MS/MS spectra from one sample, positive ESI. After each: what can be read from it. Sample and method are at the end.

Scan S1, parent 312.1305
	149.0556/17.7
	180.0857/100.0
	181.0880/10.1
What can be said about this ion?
[M+H]+ of C12H17N5O5; a weak lead is N2,N2-Dimethylguanosine, CN(C)c1nc2c(ncn2C2OC(CO)C(O)C2O)c(=O)[nH]1 or something close to it. (p = 0.55). tR 73 s.
Assigned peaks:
m/z 149.0556 C4H9N2O4+ (C8H9N3O lost)
Chance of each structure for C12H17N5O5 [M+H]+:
N2,N2-Dimethylguanosine, CN(C)c1nc2c(ncn2C2OC(CO)C(O)C2O)c(=O)[nH]1: 48%
something else: 52%

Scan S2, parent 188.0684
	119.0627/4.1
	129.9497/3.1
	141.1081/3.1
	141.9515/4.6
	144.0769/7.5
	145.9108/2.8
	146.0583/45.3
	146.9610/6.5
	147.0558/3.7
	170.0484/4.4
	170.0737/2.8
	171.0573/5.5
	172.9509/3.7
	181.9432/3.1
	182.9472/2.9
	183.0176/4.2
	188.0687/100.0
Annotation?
Best ion formula, uncertain: C11H10NO2+. A better scan would help confirm this. (p = 0.86). tR 83 s.
Assigned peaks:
m/z 146.0583 C9H8NO+ (C2H2O lost)
m/z 188.0687 C11H10NO2+ (precursor)

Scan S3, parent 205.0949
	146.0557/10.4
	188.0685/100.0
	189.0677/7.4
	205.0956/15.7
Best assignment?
[M+H]+ of C11H12N2O2, probably Tryptophan, NC(Cc1c[nH]c2ccccc12)C(=O)O. A better scan would help confirm this. (p = 0.80). tR 83 s.
Assigned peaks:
m/z 188.0685 C11H10NO2+ (NH3 lost)
m/z 205.0956 C11H13N2O2+ (precursor)
Chance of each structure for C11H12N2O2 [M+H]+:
Tryptophan, NC(Cc1c[nH]c2ccccc12)C(=O)O: 80%
something else: 20%

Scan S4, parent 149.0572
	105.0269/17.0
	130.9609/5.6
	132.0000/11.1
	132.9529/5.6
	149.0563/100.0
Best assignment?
Best ion formula, uncertain: C7H10NaO2+. A better scan would help confirm this. tR 91 s.

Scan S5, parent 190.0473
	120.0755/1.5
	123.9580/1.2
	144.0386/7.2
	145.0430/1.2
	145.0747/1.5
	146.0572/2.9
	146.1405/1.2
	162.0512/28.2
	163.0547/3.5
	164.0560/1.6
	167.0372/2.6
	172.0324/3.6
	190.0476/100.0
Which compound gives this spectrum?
Neutral losses: CO to 162.0512, CO2 to 146.0572. Ranked ion formulas (unconfirmed): C5H8N3O5+ (score 0.08, explains 36%). tR 119 s.

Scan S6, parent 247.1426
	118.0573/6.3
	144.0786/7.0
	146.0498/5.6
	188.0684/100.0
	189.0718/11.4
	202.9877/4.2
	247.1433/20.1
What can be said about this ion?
Composition C14H19N2O2+; not identified further. A better scan would help confirm this. (p = 0.92). tR 119 s.
Assigned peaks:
m/z 144.0786 C10H10N+ (C4H9NO2 lost)
m/z 188.0684 C11H10NO2+ (C3H9N lost)
m/z 247.1433 C14H19N2O2+ (precursor)

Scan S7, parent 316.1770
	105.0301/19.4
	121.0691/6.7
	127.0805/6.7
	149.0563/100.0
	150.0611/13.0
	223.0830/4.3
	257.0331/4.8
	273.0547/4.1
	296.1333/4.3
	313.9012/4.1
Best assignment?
Best ion formula, uncertain: C15H26NO6+. A better scan would help confirm this. Much of the strong signal is not assigned to this ion. tR 127 s.

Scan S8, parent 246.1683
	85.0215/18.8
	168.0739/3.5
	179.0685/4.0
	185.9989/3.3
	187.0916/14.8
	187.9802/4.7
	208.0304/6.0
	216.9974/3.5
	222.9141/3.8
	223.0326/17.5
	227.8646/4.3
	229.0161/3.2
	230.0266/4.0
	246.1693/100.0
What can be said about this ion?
Best ion formula, uncertain: C12H24NO4+. A better scan would help confirm this. tR 127 s.

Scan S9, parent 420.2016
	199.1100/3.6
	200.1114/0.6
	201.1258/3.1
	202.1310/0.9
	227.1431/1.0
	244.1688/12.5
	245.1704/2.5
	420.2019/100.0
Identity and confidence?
[M+H]+ of C22H29NO7; a weak lead is O=C(O)C1OC(Oc2ccc3c(c2)C24CCCCC2C(C3)NCC4)C(O)C(O)C1O or something close to it. Likely class: Morphinans. (p = 0.68). tR 129 s.
Assigned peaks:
m/z 199.1100 C14H15O+
m/z 201.1258 C14H17O+
m/z 227.1431 C16H19O+ (C6H11NO6 lost)
m/z 244.1688 C16H22NO+ (C6H8O6 lost)
m/z 420.2019 C22H30NO7+ (precursor)
Chance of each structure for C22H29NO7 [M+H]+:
O=C(O)C1OC(Oc2ccc3c(c2)C24CCCCC2C(C3)NCC4)C(O)C(O)C1O: 68%
O=C(O)C1OC(Oc2ccc3c(c2)C24CCNC(CC2)CC4CC3)C(O)C(O)C1O: 4%
something else: 28%

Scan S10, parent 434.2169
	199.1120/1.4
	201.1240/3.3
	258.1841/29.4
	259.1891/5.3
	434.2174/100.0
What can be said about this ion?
[M+H]+ of C23H31NO7; a weak lead is dextrorphan O-glucuronide, CN1CCC23CCCCC2C1Cc1ccc(OC2OC(C(=O)O)C(O)C(O)C2O)cc13 or something close to it. Likely class: Morphinans. (p = 0.68). tR 129 s.
Assigned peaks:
m/z 199.1120 C14H15O+
m/z 258.1841 C17H24NO+ (C6H8O6 lost)
m/z 434.2174 C23H32NO7+ (precursor)
Chance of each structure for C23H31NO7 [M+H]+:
dextrorphan O-glucuronide, CN1CCC23CCCCC2C1Cc1ccc(OC2OC(C(=O)O)C(O)C(O)C2O)cc13: 68%
C[N+]1(C2OC(C(=O)[O-])C(O)C(O)C2O)CCC23CCCCC2C1Cc1ccc(O)cc13 (in silico): 3%
something else: 29%

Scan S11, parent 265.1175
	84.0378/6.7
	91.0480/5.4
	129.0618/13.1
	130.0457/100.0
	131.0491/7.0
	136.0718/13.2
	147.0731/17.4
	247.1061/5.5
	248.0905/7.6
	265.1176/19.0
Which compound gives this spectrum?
C13H16N2O4, seen as [M+H]+; assigned to Phenylacetylglutamine, NC(=O)CCC(NC(=O)Cc1ccccc1)C(=O)O. Much of the strong signal is not assigned to this ion. tR 130 s.

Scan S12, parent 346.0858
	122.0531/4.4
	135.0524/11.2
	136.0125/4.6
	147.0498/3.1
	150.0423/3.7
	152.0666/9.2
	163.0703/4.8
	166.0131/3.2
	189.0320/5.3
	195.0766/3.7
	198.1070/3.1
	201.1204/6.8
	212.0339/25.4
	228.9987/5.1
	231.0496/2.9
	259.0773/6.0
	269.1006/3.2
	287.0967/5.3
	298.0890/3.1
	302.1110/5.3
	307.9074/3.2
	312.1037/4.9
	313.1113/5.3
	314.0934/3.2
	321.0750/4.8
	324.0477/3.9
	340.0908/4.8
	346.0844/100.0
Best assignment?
Ion C16H16N3O4S+, likely [M+H]+ of C16H15N3O4S; structure open. Likely class: Benzimidazoles. A better scan would help confirm this. (p = 0.92). tR 133 s.
Assigned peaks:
m/z 166.0131 C7H4NO4+ (C9H12N2S lost)
m/z 195.0766 C9H11N2O3+ (C7H5NOS lost)
m/z 259.0773 C15H15O2S+ (CHN3O2 lost)
m/z 302.1110 C15H16N3O4+ (CS lost)
m/z 346.0844 C16H16N3O4S+ (precursor)
Chance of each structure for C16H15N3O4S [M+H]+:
COc1c(C(=O)O)cnc(CSc2nc3ccc(O)cc3[nH]2)c1C (in silico): 17%
something else: 83%

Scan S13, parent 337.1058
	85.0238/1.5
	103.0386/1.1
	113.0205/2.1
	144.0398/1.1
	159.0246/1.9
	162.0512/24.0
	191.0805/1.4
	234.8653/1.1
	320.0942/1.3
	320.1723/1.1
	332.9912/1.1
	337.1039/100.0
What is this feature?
[M+Na]+ of C18H18O5, probably Diethylene glycol dibenzoate, O=C(OCCOCCOC(=O)c1ccccc1)c1ccccc1. This ion alone may not settle the call. (p = 0.88). tR 134 s.
Assigned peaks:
m/z 103.0386 C4H7O3+
m/z 113.0205 C3H6NaO3+
m/z 159.0246 C4H8NaO5+ (C14H10 lost)
m/z 337.1039 C18H18NaO5+ (precursor)

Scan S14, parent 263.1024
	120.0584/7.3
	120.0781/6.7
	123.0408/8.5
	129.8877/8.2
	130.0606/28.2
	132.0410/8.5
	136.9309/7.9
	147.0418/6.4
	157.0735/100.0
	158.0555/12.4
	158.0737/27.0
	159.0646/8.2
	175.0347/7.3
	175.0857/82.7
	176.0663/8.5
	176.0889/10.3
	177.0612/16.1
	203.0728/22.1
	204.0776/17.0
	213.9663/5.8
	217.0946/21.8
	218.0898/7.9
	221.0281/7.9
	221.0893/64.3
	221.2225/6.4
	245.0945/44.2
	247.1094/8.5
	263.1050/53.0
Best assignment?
Neutral losses: C2H2O to 221.0893, CH2O2 to 217.0946. Ranked ion formulas (unconfirmed): C13H15N2O4+ (score 0.93, explains 58%). The first would be C13H14N2O4 as [M+H]+. If C13H15N2O4+: fragment formulas: 221.0893 C11H13N2O3+, 217.0946 C12H13N2O2+, 175.0857 C10H11N2O+, 159.0646 C7H11O4+, 147.0418 C9H7O2+, 123.0408 C2H7N2O4+. tR 135 s.

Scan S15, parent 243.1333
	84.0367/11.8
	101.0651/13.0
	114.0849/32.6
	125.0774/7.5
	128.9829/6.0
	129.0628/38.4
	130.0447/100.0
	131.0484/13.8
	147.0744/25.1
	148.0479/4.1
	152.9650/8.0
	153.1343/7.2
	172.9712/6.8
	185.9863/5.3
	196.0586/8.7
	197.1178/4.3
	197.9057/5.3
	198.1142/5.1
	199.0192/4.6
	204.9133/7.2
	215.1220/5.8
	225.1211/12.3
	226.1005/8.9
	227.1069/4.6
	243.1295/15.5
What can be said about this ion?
Ion C11H19N2O4+, likely [M+H]+ of C11H18N2O4; structure open. Much of the strong signal is not assigned to this ion. tR 135 s.

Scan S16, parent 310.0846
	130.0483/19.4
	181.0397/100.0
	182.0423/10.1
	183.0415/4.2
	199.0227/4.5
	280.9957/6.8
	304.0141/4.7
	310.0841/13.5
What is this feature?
Neutral losses: C5H7NO3 to 181.0397. Ranked ion formulas (unconfirmed): C13H16N3O4S+ (score 0.38, explains 65%). tR 137 s.

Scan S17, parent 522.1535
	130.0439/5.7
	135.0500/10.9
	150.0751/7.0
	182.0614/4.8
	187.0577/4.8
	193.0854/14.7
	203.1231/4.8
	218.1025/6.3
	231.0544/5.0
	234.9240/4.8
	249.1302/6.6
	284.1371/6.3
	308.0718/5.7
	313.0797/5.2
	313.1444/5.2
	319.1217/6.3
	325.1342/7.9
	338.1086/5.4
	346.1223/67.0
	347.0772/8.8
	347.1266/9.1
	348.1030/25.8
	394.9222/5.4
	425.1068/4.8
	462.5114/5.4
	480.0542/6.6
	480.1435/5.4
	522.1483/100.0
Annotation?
Ion C23H28N3O9S+, likely [M+H]+ of C23H27N3O9S; structure open. Likely class: Organooxygen compounds. A better scan would help confirm this. (p = 0.72). tR 140 s.
Assigned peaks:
m/z 150.0751 C5H12NO4+
m/z 182.0614 C9H12NOS+
m/z 193.0854 C11H13O3+
m/z 218.1025 C9H16NO5+
m/z 284.1371 C16H18N3O2+
m/z 480.1435 C21H26N3O8S+ (C2H2O lost)
m/z 522.1483 C23H28N3O9S+ (precursor)

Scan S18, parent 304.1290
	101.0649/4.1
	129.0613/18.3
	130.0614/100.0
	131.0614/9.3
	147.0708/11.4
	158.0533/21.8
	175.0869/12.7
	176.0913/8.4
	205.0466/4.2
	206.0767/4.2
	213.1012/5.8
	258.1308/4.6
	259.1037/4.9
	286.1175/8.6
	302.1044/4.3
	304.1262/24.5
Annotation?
Tentatively indol-3-ylacetylglutamine, NC(=O)CCC(NC(=O)Cc1c[nH]c2ccccc12)C(=O)O (C15H17N3O4, [M+H]+). Likely class: Carboxylic acids and derivatives. (p = 0.63). tR 141 s.
Assigned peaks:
m/z 130.0614 C4H8N3O2+ (C11H10O2 lost)
m/z 131.0614 C8H7N2+ (C7H11NO4 lost)
m/z 175.0869 C10H11N2O+ (C5H7NO3 lost)
m/z 176.0913 C7H14NO4+ (C8H4N2 lost)
m/z 213.1012 C13H13N2O+ (C2H5NO3 lost)
m/z 286.1175 C15H16N3O3+ (H2O lost)
m/z 304.1262 C15H18N3O4+ (precursor)
Chance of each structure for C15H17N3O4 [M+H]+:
indol-3-ylacetylglutamine, NC(=O)CCC(NC(=O)Cc1c[nH]c2ccccc12)C(=O)O: 63%
NC(=O)CCC(NC(=O)Cc1cc2ccccc2[nH]1)C(=O)O: 5%
something else: 32%

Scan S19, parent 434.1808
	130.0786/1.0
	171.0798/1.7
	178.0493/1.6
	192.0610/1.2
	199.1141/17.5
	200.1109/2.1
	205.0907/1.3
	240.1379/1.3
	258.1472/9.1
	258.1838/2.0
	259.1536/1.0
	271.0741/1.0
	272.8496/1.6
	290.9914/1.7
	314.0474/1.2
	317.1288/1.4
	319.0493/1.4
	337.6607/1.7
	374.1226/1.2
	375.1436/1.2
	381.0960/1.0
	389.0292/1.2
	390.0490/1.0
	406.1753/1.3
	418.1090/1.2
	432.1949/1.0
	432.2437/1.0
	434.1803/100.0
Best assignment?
Neutral losses: C6H8O6 to 258.1472. tR 142 s.

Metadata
Source: Homo sapiens
Acquired on: maXis
Study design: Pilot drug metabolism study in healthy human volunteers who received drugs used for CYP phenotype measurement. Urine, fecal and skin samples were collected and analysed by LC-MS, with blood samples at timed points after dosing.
Clinical group: healthy
Material: urine
Dataset: DrugMetabolism
Keywords: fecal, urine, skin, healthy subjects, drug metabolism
